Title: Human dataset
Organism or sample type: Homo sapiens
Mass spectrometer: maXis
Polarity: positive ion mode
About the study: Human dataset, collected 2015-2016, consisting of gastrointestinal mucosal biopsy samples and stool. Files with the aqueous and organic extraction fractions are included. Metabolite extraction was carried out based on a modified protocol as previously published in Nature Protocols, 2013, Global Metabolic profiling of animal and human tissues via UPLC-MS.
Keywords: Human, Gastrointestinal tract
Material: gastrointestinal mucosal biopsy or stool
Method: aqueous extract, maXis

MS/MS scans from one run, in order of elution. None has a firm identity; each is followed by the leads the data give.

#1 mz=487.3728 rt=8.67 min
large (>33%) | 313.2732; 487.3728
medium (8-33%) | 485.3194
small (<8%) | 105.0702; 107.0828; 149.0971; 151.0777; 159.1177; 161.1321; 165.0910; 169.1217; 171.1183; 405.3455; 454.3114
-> Fragments with one fitting formula: 161.1321 C12H17+, 105.0702 C8H9+. No confident formula. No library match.

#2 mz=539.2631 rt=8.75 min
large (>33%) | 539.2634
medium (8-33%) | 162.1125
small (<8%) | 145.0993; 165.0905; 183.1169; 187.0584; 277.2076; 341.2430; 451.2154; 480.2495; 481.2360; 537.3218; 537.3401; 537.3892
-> Fragments with one fitting formula: 162.1125 C7H16NO3+. No confident formula. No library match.

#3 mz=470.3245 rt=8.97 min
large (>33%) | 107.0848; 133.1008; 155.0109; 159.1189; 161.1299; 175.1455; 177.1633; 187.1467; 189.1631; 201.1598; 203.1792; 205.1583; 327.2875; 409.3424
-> Ion formula probably C29H44NO4+.

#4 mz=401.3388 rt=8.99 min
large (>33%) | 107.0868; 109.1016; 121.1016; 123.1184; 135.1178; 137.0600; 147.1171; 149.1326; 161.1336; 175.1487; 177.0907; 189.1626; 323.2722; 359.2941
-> Ion formula probably C27H45O2+. Estimated probability 0.52.
Peak assignments: 109.1016 C8H13+; 121.1016 C9H13+; 137.0600 C8H9O2+; 147.1171 C11H15+; 149.1326 C11H17+; 175.1487 C13H19+; 177.0907 C11H13O2+; 323.2722 C24H35+ (loss of C3H10O2); 359.2941 C24H39O2+ (loss of C3H6)
Chance of each structure for C27H46O3 [M+H-H2O]+: CC(C)OC(=O)CCC(C)C1CCC2C3CCC4CC(O)CCC4(C)C3CCC12C: 23%; CCCOC(=O)CCC(C)C1CCC2C3CCC4CC(O)CCC4(C)C3CCC12C: 6%; CCCOC1CCC2(C)C(CCC3C2CCC2(C)C(C(C)CCC(=O)O)CCC32)C1: 3%; other: 68%

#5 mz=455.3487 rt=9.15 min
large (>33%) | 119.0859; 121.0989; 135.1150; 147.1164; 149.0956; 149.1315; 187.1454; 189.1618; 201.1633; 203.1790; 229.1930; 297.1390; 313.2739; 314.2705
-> The ion is C30H47O3+. A better scan would help confirm this.

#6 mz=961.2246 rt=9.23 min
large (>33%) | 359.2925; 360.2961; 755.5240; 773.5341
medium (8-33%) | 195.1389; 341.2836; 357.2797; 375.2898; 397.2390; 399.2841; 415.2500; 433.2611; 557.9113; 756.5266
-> No confident formula. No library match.

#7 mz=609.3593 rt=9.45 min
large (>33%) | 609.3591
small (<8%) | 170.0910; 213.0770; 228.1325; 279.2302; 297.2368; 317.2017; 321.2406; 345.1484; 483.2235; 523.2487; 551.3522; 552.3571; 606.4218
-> The ion is C31H54NaO10+. Another ion of the same compound would help confirm this.

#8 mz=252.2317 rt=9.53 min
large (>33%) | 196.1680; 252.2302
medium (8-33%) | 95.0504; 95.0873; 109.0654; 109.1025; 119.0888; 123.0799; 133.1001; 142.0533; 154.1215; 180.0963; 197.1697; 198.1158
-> Fragments with one fitting formula: 109.0654 C7H9O+. No confident formula. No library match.
